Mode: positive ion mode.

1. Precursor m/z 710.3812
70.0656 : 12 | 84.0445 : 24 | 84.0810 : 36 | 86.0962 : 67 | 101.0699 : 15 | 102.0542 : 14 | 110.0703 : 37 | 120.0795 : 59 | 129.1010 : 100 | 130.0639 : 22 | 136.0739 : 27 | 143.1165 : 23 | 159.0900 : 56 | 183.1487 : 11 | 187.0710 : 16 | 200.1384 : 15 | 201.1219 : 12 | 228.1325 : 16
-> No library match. No formula scored well. Small ions: 159.0900 C10H11N2+, 130.0639 C9H8N+, 110.0703 C5H8N3+, 102.0542 C4H8NO2+, 101.0699 C4H9N2O+, 86.0962 C5H12N+, 84.0810 C5H10N+, 84.0445 C4H6NO+. RT 287 s.

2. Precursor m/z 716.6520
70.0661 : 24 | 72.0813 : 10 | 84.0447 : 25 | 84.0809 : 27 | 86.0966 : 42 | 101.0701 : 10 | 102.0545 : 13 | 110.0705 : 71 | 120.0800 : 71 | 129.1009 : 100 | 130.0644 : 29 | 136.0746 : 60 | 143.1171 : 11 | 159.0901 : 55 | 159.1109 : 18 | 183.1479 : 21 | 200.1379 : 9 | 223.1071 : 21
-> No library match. No formula scored well. Small ions: 159.0901 C10H11N2+, 143.1171 C7H15N2O+, 130.0644 C9H8N+, 102.0545 C4H8NO2+, 101.0701 C4H9N2O+, 86.0966 C5H12N+, 84.0809 C5H10N+, 84.0447 C4H6NO+. RT 287 s.

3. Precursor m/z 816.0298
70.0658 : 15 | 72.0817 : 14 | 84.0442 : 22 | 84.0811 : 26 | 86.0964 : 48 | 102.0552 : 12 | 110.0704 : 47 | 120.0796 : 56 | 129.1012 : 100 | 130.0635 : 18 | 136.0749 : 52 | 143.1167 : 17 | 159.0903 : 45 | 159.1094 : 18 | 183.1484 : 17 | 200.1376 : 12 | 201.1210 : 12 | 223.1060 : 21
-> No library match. No formula scored well. Small ions: 159.0903 C10H11N2+, 130.0635 C9H8N+, 110.0704 C5H8N3+, 86.0964 C5H12N+, 84.0811 C5H10N+, 84.0442 C4H6NO+. RT 289 s.

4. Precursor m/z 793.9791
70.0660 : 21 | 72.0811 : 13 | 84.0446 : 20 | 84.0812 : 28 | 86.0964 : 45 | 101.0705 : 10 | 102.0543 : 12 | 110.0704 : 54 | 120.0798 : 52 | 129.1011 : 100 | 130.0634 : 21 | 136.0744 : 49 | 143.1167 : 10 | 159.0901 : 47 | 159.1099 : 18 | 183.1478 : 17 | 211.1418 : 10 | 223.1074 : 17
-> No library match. No formula scored well. Small ions: 159.0901 C10H11N2+, 130.0634 C9H8N+, 110.0704 C5H8N3+, 102.0543 C4H8NO2+, 101.0705 C4H9N2O+, 86.0964 C5H12N+, 84.0446 C4H6NO+, 72.0811 C4H10N+. RT 288 s.

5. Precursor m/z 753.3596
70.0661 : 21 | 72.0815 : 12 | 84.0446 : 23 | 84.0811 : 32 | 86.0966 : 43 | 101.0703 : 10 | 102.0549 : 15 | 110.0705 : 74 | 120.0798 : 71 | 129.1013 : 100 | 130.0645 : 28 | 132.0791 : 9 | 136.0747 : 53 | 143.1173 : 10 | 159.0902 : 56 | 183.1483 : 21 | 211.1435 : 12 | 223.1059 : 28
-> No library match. No formula scored well. Small ions: 159.0902 C10H11N2+, 143.1173 C7H15N2O+, 132.0791 C9H10N+, 130.0645 C9H8N+, 102.0549 C4H8NO2+, 101.0703 C4H9N2O+, 86.0966 C5H12N+, 84.0811 C5H10N+, 84.0446 C4H6NO+. RT 286 s.

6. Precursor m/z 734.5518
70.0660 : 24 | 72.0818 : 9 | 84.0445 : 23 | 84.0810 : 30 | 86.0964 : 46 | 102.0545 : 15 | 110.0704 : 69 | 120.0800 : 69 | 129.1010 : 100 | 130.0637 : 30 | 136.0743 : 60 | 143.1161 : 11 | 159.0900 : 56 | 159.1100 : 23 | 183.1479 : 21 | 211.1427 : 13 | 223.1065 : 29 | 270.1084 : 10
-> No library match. No formula scored well. Small ions: 159.0900 C10H11N2+, 130.0637 C9H8N+, 102.0545 C4H8NO2+, 86.0964 C5H12N+, 84.0810 C5H10N+, 84.0445 C4H6NO+. RT 286 s.

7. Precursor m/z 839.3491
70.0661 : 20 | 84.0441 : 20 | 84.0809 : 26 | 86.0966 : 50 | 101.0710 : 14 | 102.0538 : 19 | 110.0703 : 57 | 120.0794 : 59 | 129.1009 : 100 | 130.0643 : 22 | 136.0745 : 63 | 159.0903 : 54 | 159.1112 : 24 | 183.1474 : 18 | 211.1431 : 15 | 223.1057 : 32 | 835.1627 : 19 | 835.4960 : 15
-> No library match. No formula scored well. Small ions: 159.0903 C10H11N2+, 130.0643 C9H8N+, 110.0703 C5H8N3+, 102.0538 C4H8NO2+, 101.0710 C4H9N2O+, 86.0966 C5H12N+, 84.0809 C5H10N+, 84.0441 C4H6NO+. RT 288 s.

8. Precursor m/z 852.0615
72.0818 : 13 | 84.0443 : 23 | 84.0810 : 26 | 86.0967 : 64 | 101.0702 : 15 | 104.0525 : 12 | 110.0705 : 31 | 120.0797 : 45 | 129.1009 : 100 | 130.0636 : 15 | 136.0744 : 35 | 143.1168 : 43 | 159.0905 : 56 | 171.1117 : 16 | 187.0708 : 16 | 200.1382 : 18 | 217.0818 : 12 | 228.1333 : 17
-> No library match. No formula scored well. Small ions: 159.0905 C10H11N2+, 130.0636 C9H8N+, 101.0702 C4H9N2O+, 86.0967 C5H12N+, 84.0810 C5H10N+, 84.0443 C4H6NO+. RT 288 s.

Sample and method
Organism: Rattus sp.
Acquired on: maXis
Preparation in this study: C18 reversed-phase UHPLC with Bruker maXis Impact, positive polarity LC-MS/MS.
Sample metadata: extract: dilution 1X; material: pelvic floor muscle
Study: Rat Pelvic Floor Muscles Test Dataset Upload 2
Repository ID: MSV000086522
